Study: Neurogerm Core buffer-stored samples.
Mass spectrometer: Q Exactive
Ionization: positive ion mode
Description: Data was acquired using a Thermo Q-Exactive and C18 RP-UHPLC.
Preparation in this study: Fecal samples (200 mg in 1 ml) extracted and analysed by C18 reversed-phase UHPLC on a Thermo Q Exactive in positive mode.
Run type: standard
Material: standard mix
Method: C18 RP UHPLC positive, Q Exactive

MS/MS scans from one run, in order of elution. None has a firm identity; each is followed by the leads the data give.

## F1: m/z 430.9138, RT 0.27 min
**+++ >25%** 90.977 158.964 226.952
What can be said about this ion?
Probably not a sample metabolite as such: salt cluster ion, C6H6O12Na7+.

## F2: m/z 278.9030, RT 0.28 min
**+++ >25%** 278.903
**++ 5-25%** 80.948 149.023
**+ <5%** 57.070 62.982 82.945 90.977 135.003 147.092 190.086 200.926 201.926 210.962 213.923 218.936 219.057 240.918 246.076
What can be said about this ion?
Reads as inorganic or metal-containing ion. A better scan would help confirm this.

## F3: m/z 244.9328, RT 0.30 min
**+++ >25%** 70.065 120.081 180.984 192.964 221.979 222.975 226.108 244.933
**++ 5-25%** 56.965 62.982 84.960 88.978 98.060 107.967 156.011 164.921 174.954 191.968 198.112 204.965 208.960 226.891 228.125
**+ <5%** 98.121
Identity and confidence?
Reads as inorganic or metal-containing ion.

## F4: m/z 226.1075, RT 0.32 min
**+++ >25%** 87.044 [C4H7O2+] 140.071 [C7H10NO2+ loss of C4H6O2] 226.107 [precursor]
**++ 5-25%** 90.977 113.963 162.007 184.970 203.016
**+ <5%** 55.055 [C4H7+] 56.965 62.031 81.070 [C6H9+] 84.960 95.073 100.112 121.018 121.065 [C8H9O+] 131.974 161.970 163.995 208.096 [C11H14NO3+ loss of H2O] 208.134
Best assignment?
Likely formula C11H15NO4 ([M+H]+, ion C11H16NO4+). A better scan would help confirm this.
Chance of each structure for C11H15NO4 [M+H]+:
  4-(2-ethyl-3-hydroxy-4-oxo-1-pyridinyl)butanoic acid, CCc1c(O)c(=O)ccn1CCCC(=O)O (0.15)
  something else (0.85)

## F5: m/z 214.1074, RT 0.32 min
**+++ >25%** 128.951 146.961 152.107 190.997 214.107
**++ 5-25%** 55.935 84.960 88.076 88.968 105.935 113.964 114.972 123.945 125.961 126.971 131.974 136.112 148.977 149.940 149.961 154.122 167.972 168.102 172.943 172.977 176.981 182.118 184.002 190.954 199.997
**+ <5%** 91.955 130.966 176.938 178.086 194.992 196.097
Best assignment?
Best ion formula, uncertain: C10H16NO4+. Some main peaks are unassigned, so the spectrum may be mixed.

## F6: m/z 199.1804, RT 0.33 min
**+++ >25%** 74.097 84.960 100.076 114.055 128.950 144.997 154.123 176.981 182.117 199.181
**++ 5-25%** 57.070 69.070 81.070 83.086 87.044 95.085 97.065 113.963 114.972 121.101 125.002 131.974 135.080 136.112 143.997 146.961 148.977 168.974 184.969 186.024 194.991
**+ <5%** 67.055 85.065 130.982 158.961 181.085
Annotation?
Best ion formula, uncertain: C11H23N2O+. A better scan would help confirm this. Some main peaks are unassigned, so the spectrum may be mixed.

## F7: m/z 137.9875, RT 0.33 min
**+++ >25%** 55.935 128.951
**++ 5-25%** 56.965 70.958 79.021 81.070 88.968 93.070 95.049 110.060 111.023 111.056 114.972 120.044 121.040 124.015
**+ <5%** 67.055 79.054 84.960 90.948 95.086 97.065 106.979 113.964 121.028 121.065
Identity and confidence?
Reads as inorganic or metal-containing ion.

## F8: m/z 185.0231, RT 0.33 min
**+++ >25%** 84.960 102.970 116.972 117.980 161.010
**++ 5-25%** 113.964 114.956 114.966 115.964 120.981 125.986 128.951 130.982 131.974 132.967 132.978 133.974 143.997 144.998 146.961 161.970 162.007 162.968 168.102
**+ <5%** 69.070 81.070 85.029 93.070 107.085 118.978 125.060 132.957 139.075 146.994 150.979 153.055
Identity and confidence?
Reads as inorganic or metal-containing ion.

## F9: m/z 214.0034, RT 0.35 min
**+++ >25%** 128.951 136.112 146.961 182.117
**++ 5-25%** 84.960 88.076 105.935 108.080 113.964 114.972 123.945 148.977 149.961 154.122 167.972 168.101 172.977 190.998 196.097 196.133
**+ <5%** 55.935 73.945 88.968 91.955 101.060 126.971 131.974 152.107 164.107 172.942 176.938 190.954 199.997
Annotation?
Reads as inorganic or metal-containing ion.

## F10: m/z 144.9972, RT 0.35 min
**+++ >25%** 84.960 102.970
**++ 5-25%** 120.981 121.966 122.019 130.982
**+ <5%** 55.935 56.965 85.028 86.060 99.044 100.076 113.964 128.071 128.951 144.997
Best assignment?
Reads as inorganic or metal-containing ion.

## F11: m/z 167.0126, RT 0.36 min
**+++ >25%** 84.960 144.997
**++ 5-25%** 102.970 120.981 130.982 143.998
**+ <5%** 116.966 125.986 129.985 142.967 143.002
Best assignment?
Reads as inorganic or metal-containing ion.

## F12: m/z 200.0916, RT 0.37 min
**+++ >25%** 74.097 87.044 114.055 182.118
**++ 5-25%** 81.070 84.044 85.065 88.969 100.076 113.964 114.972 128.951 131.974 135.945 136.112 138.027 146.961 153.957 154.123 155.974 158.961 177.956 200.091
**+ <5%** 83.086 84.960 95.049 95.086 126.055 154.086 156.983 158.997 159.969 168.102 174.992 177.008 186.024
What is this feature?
Likely formula C9H13NO4 ([M+H]+, ion C9H14NO4+).

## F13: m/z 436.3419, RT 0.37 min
**+++ >25%** 149.023 [C8H5O3+]
**++ 5-25%** 57.070 [C4H9+] 71.086 [C5H11+] 167.033 [C8H7O4+] 218.955 236.966 318.970
**+ <5%** 150.027 336.978
Annotation?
Likely formula C26H42O4 ([M+NH4]+, ion C26H46NO4+).
Chance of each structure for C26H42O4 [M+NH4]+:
  Dinonyl phthalate, CCCCCCCCCOC(=O)c1ccccc1C(=O)OCCCCCCCCC (0.11)
  Octyl decyl phthalate, CCCCCCCCCCOC(=O)c1ccccc1C(=O)OCCCCCCCC (0.05)
  1-O-heptyl 2-O-undecyl benzene-1,2-dicarboxylate, CCCCCCCCCCCOC(=O)c1ccccc1C(=O)OCCCCCCC (0.04)
  bis(2-ethylheptyl) benzene-1,2-dicarboxylate, CCCCCC(CC)COC(=O)c1ccccc1C(=O)OCC(CC)CCCCC (0.03)
  something else (0.77)

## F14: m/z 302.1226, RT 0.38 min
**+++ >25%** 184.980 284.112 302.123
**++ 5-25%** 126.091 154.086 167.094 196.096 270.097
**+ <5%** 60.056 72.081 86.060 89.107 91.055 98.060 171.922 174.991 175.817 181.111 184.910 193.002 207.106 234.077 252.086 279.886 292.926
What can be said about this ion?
Neutral losses: H2O to 284.112, CH4O to 270.097, C6H8O6 to 126.091.

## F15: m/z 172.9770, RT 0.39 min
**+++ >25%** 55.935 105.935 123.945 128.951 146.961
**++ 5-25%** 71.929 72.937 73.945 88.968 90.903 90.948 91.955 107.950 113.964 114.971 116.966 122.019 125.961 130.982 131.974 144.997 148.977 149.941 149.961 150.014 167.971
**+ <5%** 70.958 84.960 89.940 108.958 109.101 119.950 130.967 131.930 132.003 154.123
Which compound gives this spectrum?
Reads as inorganic or metal-containing ion.

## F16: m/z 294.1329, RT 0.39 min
**+++ >25%** 192.102 [C11H14NO2+] 262.107 [C14H16NO4+ loss of CH4O] 294.133 [precursor]
**++ 5-25%** 146.096 [C10H12N+] 174.128 [C12H16N+] 190.086 [C11H12NO2+] 216.102 [C13H14NO2+ loss of C2H6O3] 218.118 [C13H16NO2+ loss of C2H4O3] 244.096 [C14H14NO3+ loss of CH6O2]
**+ <5%** 173.120 193.105 200.108 219.119 263.110 276.120
Best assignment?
Best ion formula, uncertain: C15H20NO5+. The call may need more than this one scan.
